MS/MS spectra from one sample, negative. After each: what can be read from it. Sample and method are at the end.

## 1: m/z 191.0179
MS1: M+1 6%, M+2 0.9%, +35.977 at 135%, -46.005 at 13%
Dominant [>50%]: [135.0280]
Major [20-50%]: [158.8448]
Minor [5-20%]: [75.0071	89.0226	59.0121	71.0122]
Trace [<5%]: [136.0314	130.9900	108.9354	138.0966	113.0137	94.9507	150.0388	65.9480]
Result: Best ion formula, uncertain: C6H7O7-. This scan alone may not settle the call. Some main peaks are unassigned, so the spectrum may be mixed. Eluted at 6.5 min. CE 35.

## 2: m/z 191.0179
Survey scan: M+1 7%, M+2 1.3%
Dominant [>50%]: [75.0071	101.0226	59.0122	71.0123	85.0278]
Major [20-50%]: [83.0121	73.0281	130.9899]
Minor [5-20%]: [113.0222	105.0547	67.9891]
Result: Ion formula C6H7O7-; adduct and structure open. This scan alone may not settle the call. Some main peaks are unassigned, so the spectrum may be mixed. Eluted at 5.1 min. CE 35.

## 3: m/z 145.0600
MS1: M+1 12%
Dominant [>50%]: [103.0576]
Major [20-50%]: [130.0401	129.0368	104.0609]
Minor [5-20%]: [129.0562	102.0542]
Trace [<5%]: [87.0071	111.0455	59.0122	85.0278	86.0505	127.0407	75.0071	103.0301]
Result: No formula scored well. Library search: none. Eluted at 7.6 min. CE 35.

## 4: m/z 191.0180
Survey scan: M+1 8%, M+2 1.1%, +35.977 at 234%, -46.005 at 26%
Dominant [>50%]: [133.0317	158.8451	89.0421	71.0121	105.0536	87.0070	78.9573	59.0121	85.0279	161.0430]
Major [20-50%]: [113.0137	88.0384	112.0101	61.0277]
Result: Ion formula C6H7O7-; adduct and structure open. This scan alone may not settle the call. Some main peaks are unassigned, so the spectrum may be mixed. Eluted at 6.9 min. CE 35.

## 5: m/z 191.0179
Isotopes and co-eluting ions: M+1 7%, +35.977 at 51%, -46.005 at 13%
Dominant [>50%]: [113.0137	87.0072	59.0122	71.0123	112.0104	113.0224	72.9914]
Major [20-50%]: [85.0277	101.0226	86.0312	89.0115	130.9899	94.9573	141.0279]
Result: Best ion formula, uncertain: C6H7O7-. Some main peaks are unassigned, so the spectrum may be mixed. Eluted at 7.5 min. CE 35.

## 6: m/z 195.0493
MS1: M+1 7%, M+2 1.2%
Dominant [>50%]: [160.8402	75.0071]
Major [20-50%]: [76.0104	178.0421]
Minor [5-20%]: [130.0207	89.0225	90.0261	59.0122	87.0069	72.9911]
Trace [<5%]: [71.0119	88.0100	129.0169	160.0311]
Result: Ion formula C6H11O7-; adduct and structure open. Some main peaks are unassigned, so the spectrum may be mixed. Eluted at 6.8 min. CE 35.

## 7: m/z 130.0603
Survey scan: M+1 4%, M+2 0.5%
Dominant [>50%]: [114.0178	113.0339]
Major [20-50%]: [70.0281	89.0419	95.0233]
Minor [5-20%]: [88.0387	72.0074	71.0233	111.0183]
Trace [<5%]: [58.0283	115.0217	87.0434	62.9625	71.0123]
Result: Neutral losses: NH3 to 113.0339, H2O + NH3 to 95.0233. No formula scored well. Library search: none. Eluted at 7.5 min. CE 35.

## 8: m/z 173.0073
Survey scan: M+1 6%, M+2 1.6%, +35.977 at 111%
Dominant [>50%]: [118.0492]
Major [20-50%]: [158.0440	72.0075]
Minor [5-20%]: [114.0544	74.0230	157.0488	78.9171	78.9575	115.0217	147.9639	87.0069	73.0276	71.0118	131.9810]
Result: Ion formula C6H5O6-; adduct and structure open. This scan alone may not settle the call. Some main peaks are unassigned, so the spectrum may be mixed. Eluted at 6.7 min. CE 35.

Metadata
Source: Mus musculus
MS platform: Thermo Q Exactive Orbitrap
Treatment: 13C-glucose infusion of dam for 3 hours
Health: normal pregnancy (euglycemic)
Material: fetal brain
Genotype: wild type dam
Time: embryonic day 12
Project: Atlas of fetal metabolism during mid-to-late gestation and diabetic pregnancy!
